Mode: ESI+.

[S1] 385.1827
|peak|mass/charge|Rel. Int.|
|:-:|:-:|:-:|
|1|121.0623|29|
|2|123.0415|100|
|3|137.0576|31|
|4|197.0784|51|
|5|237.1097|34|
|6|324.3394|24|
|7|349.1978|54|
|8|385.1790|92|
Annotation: Ion C17H30NaO8+, likely [M+Na]+ of C17H30O8; structure open. This scan alone may not settle the call. Retention time: 262 s.
Peaks:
  385.1790 = C17H30NaO8+ precursor
  237.1097 = C11H18NaO4+ loss of C6H12O4
  197.0784 = C8H14NaO4+ loss of C9H16O4
  137.0576 = C6H10NaO2+
  123.0415 = C5H8NaO2+
  121.0623 = C6H10NaO+

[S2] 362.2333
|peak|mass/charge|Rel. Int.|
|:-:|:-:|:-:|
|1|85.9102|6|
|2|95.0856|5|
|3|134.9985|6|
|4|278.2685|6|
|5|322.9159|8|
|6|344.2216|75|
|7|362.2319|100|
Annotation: Composition C21H32NO4+; not identified further. This scan alone may not settle the call. Retention time: 245 s.
Peaks:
  362.2319 = C21H32NO4+ precursor
  344.2216 = C21H30NO3+ loss of H2O
  95.0856 = C7H11+
Ranked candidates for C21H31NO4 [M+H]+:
  CC(=NO)C1CCC2C3=CC(=O)C4CC(O)C(O)CC4(C)C3CCC21C (0.11)
  CC(=O)C1CCC2C3=CC(=NO)C4CC(O)C(O)CC4(C)C3CCC12C (0.03)
  CN1C(=O)C=CC2(C)C3CCC4(C)C(O)C(CC(=O)O)CC4C3CCC12 (0.03)
  CJ-17, CC1CCC2C(C=CC(C)C2(C)C(O)=C2C(=O)C(C(C)O)N(C)C2=O)C1 (0.03)
  other (0.80)

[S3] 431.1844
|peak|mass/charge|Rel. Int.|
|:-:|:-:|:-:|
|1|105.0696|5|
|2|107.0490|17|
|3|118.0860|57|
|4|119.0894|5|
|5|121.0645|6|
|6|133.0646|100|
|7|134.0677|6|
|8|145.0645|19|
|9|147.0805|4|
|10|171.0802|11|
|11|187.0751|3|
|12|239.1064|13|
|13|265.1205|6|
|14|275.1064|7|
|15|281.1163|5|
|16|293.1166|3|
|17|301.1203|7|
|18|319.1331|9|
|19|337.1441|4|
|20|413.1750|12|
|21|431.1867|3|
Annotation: Composition C27H27O5+; not identified further. This scan alone may not settle the call. Retention time: 247 s.
Peaks:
  431.1867 = C27H27O5+ precursor
  413.1750 = C27H25O4+ loss of H2O
  319.1331 = C21H19O3+ loss of C6H8O2
  281.1163 = C18H17O3+ loss of C9H10O2
  275.1064 = C19H15O2+ loss of C8H12O3
  239.1064 = C16H15O2+ loss of C11H12O3
  171.0802 = C12H11O+
  147.0805 = C10H11O+
  145.0645 = C10H9O+
  133.0646 = C9H9O+
  121.0645 = C8H9O+
  107.0490 = C7H7O+
  105.0696 = C8H9+

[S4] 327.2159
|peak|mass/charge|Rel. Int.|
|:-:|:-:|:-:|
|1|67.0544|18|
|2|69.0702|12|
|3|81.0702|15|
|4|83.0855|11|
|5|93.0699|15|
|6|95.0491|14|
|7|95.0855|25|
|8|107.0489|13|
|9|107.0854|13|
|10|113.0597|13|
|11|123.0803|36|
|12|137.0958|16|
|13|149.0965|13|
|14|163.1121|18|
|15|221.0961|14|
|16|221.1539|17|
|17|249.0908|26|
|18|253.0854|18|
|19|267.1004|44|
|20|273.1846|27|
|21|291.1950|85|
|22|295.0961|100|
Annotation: Composition C18H31O5+; not identified further. Retention time: 236 s.
Peaks:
  291.1950 = C18H27O3+ loss of 2 H2O
  273.1846 = C18H25O2+ loss of 3 H2O
  221.1539 = C14H21O2+ loss of C4H10O3
  163.1121 = C11H15O+ loss of C7H16O4
  149.0965 = C10H13O+ loss of C8H18O4
  137.0958 = C9H13O+ loss of C9H18O4
  123.0803 = C8H11O+
  113.0597 = C6H9O2+
  107.0854 = C8H11+
  107.0489 = C7H7O+
  95.0855 = C7H11+
  95.0491 = C6H7O+
  93.0699 = C7H9+
  83.0855 = C6H11+
  81.0702 = C6H9+
  69.0702 = C5H9+
  67.0544 = C5H7+

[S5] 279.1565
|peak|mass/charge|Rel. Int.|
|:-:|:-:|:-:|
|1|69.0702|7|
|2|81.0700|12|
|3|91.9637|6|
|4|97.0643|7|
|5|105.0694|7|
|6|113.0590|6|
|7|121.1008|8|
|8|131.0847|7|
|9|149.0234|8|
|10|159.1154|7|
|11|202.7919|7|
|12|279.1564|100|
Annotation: Tentative composition C14H24NaO4+. This scan alone may not settle the call. Retention time: 232 s.
Peaks:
  279.1564 = C14H24NaO4+ precursor
  131.0847 = C10H11+ loss of C4H13NaO4
  121.1008 = C9H13+ loss of C5H11NaO4
  113.0590 = C6H9O2+ loss of C8H15NaO2
  105.0694 = C8H9+ loss of C6H15NaO4
  97.0643 = C6H9O+ loss of C8H15NaO3
  81.0700 = C6H9+ loss of C8H15NaO4
  69.0702 = C5H9+

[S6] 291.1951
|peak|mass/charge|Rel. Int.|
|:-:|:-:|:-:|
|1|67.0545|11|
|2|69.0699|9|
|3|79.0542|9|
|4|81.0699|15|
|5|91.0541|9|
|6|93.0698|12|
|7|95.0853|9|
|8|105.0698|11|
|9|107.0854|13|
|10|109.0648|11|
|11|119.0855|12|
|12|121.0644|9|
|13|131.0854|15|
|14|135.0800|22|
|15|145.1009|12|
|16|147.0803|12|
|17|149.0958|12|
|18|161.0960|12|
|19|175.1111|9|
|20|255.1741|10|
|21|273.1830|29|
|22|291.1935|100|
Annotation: Neutral losses: 2 H2O to 255.1741. Fragments with one fitting formula: 149.0958 C10H13O+, 145.1009 C11H13+, 135.0800 C9H11O+, 131.0854 C10H11+, 121.0644 C8H9O+, 119.0855 C9H11+, 109.0648 C7H9O+, 107.0854 C8H11+, 105.0698 C8H9+, 95.0853 C7H11+, 93.0698 C7H9+, 91.0541 C7H7+, 81.0699 C6H9+, 79.0542 C6H7+, 69.0699 C5H9+, 67.0545 C5H7+. Commonly read as 91.0541 (benzyl or tropylium), though other structures fit. Retention time: 248 s.

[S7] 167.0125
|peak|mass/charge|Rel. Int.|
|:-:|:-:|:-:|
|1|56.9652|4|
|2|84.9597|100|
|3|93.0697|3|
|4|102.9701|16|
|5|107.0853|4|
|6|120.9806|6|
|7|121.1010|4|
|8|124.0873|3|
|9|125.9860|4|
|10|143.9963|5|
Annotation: Likely inorganic or metal-containing ion. Retention time: 243 s.

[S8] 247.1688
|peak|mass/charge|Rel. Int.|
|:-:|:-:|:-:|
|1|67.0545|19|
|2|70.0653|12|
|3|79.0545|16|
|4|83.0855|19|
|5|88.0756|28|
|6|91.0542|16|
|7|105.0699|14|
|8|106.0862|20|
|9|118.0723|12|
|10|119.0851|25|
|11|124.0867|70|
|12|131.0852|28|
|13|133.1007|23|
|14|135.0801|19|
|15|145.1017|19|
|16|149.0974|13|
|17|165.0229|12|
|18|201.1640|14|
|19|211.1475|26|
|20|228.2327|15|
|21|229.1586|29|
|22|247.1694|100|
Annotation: The ion at 124.0867 would be the monomer if this is a proton-bound dimer. Neutral losses: H2O to 229.1586, 2 H2O to 211.1475, CH2O2 to 201.1640. Fragments with one fitting formula: 135.0801 C9H11O+, 133.1007 C10H13+, 131.0852 C10H11+, 119.0851 C9H11+, 105.0699 C8H9+, 91.0542 C7H7+, 83.0855 C6H11+, 79.0545 C6H7+, 70.0653 C4H8N+, 67.0545 C5H7+. Commonly read as 91.0542 (benzyl or tropylium), 70.0653 (proline immonium), though other structures fit. Retention time: 260 s.

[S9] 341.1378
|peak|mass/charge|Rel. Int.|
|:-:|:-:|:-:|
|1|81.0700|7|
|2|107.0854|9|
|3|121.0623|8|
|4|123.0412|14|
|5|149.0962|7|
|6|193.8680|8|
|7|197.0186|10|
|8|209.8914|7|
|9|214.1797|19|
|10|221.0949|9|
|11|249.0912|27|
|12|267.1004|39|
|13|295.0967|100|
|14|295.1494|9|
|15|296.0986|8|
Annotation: Ion C20H21O5+, likely [M+H]+ of C20H20O5; structure open. Retention time: 255 s.
Peaks:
  295.0967 = C18H15O4+ loss of C2H6O
  267.1004 = C17H15O3+ loss of C3H6O2
  249.0912 = C17H13O2+ loss of C3H8O3
  149.0962 = C10H13O+ loss of C10H8O4
  107.0854 = C8H11+
  81.0700 = C6H9+
Ranked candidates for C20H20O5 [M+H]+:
  CCOC1(C)c2ccc3c(c2CCC1O)C(=O)C(=O)c1c(C)coc1-3 (0.09)
  CCOC(=O)C1C(C)COC12OC(=O)c1c2ccc2c(C)cccc12 (0.05)
  3-[6-(3-ethoxy-3-oxopropyl)dibenzofuran-4-yl]propanoic acid, CCOC(=O)CCc1cccc2c1oc1c(CCC(=O)O)cccc12 (0.04)
  other (0.82)

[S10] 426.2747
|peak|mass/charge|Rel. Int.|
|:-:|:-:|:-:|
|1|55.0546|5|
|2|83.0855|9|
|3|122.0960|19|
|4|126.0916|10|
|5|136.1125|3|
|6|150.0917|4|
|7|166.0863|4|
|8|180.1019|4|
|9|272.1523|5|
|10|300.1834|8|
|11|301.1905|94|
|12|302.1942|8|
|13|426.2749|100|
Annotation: Tentative composition C25H36N3O3+. Retention time: 248 s.
Peaks:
  426.2749 = C25H36N3O3+ precursor
  301.1905 = C18H25N2O2+ loss of C7H11NO
  180.1019 = C10H14NO2+
  166.0863 = C9H12NO2+
  150.0917 = C9H12NO+
  126.0916 = C7H12NO+
  122.0960 = C8H12N+
  83.0855 = C6H11+
  55.0546 = C4H7+

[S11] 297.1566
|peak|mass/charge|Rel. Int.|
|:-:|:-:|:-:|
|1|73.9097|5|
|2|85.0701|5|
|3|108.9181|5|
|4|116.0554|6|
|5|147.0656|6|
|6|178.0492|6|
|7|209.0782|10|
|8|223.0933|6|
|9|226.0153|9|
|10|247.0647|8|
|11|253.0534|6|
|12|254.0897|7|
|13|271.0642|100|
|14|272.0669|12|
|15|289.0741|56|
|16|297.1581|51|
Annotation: Reads as magnesium adduct ion (MgC9H27N3O4S+). Retention time: 263 s.

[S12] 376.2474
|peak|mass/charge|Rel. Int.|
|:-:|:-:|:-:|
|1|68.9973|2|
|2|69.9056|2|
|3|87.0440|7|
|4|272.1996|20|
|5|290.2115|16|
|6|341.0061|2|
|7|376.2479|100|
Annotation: Tentative composition C22H34NO4+. Retention time: 247 s.
Peaks:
  376.2479 = C22H34NO4+ precursor
  290.2115 = C18H28NO2+ loss of C4H6O2
  87.0440 = C4H7O2+
  68.9973 = C3HO2+

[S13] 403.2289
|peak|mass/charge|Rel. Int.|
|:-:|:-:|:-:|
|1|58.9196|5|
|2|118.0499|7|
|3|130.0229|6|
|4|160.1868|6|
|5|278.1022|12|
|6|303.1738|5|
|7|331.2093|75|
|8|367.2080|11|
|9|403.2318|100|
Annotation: Ion C18H36NaO8+, likely [M+Na]+ of C18H36O8; structure open. This scan alone may not settle the call. Retention time: 233 s.
Peaks:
  403.2318 = C18H36NaO8+ precursor
  331.2093 = C15H32NaO6+ loss of C3H4O2
Ranked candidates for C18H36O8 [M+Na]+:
  CCC(C)COCCOCCOCCOCCOCCOCCC(=O)O (0.22)
  CC(O)COC(C)COC(C)COC(C)COC(C)COCCC(=O)O (0.21)
  CCCCCOCCOCCOCCOCCOCCOCCC(=O)O (0.04)
  other (0.53)

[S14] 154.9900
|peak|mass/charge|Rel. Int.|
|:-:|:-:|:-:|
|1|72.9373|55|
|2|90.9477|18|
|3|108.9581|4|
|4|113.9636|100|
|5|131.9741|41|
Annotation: Likely inorganic or metal-containing ion. Retention time: 259 s.

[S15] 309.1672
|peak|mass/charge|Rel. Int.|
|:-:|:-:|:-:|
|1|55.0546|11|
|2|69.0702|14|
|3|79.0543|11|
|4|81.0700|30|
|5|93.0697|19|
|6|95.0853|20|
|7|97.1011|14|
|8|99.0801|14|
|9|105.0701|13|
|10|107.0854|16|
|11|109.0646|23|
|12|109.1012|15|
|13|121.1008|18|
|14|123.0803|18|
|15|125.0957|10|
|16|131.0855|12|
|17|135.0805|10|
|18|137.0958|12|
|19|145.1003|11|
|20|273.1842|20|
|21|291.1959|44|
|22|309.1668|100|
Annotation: Tentative composition C15H26NaO5+. Another ion of the same compound would help confirm this. Retention time: 243 s.
Peaks:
  309.1668 = C15H26NaO5+ precursor
  145.1003 = C11H13+ loss of C4H13NaO5
  137.0958 = C9H13O+ loss of C6H13NaO4
  135.0805 = C9H11O+ loss of C6H15NaO4
  131.0855 = C10H11+ loss of C5H15NaO5
  125.0957 = C8H13O+ loss of C7H13NaO4
  123.0803 = C8H11O+ loss of C7H15NaO4
  121.1008 = C9H13+ loss of C6H13NaO5
  109.1012 = C8H13+
  109.0646 = C7H9O+
  107.0854 = C8H11+
  105.0701 = C8H9+
  99.0801 = C6H11O+
  97.1011 = C7H13+
  95.0853 = C7H11+
  93.0697 = C7H9+
  81.0700 = C6H9+
  79.0543 = C6H7+
  69.0702 = C5H9+
  55.0546 = C4H7+

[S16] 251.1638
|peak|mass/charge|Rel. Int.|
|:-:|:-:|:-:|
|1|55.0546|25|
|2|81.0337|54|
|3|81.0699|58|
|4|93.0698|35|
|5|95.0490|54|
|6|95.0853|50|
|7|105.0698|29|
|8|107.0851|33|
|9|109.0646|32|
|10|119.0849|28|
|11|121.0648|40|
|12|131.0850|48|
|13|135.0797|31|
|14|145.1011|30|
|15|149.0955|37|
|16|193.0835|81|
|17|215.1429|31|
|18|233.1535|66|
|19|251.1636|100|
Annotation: Ion C15H23O3+, likely [M+H]+ of C15H22O3; structure open. Retention time: 239 s.
Peaks:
  251.1636 = C15H23O3+ precursor
  233.1535 = C15H21O2+ loss of H2O
  215.1429 = C15H19O+ loss of 2 H2O
  149.0955 = C10H13O+ loss of C5H10O2
  145.1011 = C11H13+ loss of C4H10O3
  135.0797 = C9H11O+ loss of C6H12O2
  131.0850 = C10H11+ loss of C5H12O3
  121.0648 = C8H9O+ loss of C7H14O2
  119.0849 = C9H11+ loss of C6H12O3
  109.0646 = C7H9O+ loss of C8H14O2
  107.0851 = C8H11+ loss of C7H12O3
  105.0698 = C8H9+ loss of C7H14O3
  95.0853 = C7H11+ loss of C8H12O3
  95.0490 = C6H7O+ loss of C9H16O2
  93.0698 = C7H9+ loss of C8H14O3
  81.0699 = C6H9+ loss of C9H14O3
  81.0337 = C5H5O+ loss of C10H18O2
  55.0546 = C4H7+ loss of C11H16O3

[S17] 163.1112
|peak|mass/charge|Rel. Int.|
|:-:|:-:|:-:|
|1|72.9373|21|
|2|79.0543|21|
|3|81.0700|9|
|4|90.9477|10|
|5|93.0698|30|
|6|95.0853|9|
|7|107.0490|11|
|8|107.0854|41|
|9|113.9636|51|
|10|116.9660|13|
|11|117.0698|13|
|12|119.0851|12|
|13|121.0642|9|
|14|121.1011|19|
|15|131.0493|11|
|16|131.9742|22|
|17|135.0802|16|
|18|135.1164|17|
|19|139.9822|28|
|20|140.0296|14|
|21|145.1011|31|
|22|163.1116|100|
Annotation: Composition C11H15O+; not identified further. Retention time: 232 s.
Peaks:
  163.1116 = C11H15O+ precursor
  145.1011 = C11H13+ loss of H2O
  135.1164 = C10H15+ loss of CO
  135.0802 = C9H11O+ loss of C2H4
  121.1011 = C9H13+ loss of C2H2O
  121.0642 = C8H9O+ loss of C3H6
  119.0851 = C9H11+ loss of C2H4O
  117.0698 = C9H9+ loss of C2H6O
  107.0854 = C8H11+ loss of C3H4O
  107.0490 = C7H7O+ loss of C4H8
  95.0853 = C7H11+ loss of C4H4O
  93.0698 = C7H9+ loss of C4H6O
  81.0700 = C6H9+ loss of C5H6O
  79.0543 = C6H7+ loss of C5H8O

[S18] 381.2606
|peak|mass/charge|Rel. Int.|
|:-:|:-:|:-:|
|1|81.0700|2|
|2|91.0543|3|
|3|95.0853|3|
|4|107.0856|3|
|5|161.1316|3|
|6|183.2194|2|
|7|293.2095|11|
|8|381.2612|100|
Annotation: Tentative composition C20H38NaO5+. This scan alone may not settle the call. Retention time: 262 s.
Peaks:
  381.2612 = C20H38NaO5+ precursor
  161.1316 = C12H17+
  107.0856 = C8H11+
  95.0853 = C7H11+
  91.0543 = C7H7+
  81.0700 = C6H9+

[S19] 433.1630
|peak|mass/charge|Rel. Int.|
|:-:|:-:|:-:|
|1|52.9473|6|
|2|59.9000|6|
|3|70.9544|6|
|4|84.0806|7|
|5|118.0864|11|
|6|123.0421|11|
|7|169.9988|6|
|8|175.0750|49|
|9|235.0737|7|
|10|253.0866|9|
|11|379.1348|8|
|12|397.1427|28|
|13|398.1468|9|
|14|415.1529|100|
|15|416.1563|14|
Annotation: Neutral losses: H2O to 415.1529, 2 H2O to 397.1427. Fragments with one fitting formula: 118.0864 C5H12NO2+, 84.0806 C5H10N+. Formula candidates: C21H26ClN4O4+ (64% of fragment height). Retention time: 245 s.

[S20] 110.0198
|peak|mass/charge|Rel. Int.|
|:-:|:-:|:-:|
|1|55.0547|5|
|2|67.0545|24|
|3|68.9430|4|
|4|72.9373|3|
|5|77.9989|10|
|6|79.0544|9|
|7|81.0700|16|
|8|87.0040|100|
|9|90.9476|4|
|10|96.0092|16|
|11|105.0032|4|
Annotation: Unassigned. Retention time: 233 s.

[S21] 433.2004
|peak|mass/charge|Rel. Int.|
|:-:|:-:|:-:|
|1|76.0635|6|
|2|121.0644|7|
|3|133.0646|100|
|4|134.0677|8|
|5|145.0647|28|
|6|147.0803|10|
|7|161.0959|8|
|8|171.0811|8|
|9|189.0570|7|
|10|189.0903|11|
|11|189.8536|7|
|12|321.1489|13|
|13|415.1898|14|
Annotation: Ion C27H29O5+, likely [M+H]+ of C27H28O5; structure open. Retention time: 257 s.
Peaks:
  415.1898 = C27H27O4+ loss of H2O
  321.1489 = C21H21O3+ loss of C6H8O2
  189.0903 = C12H13O2+
  171.0811 = C12H11O+
  161.0959 = C11H13O+
  147.0803 = C10H11O+
  145.0647 = C10H9O+
  133.0646 = C9H9O+
  121.0644 = C8H9O+
Ranked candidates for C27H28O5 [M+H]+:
  Oc1ccc(C=CCC2CC(C(O)c3ccc(O)cc3)COC2c2ccc(O)cc2)cc1 (0.48)
  other (0.52)

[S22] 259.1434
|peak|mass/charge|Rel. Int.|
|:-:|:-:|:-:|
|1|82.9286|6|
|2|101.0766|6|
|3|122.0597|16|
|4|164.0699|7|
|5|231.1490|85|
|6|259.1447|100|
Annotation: Ion C15H19N2O2+, likely [M+H]+ of C15H18N2O2; structure open. Retention time: 233 s.
Peaks:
  259.1447 = C15H19N2O2+ precursor
  231.1490 = C14H19N2O+ loss of CO
  164.0699 = C9H10NO2+ loss of C6H9N
  122.0597 = C7H8NO+ loss of C8H11NO

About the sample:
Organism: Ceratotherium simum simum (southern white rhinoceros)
Instrument: Q Exactive
Study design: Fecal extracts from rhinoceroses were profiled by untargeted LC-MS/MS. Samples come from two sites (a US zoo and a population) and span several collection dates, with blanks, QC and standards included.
Sample metadata: health: healthy; extract: methanol-water (1:1); sex: female; method: C18 reverse phase, positive ESI, Q Exactive; latitude and longitude as deposited: 32.88 N, 117.23 W; setting: zoo; material: feces
Data set: SD Zoo - Rhino fecal samples 2019
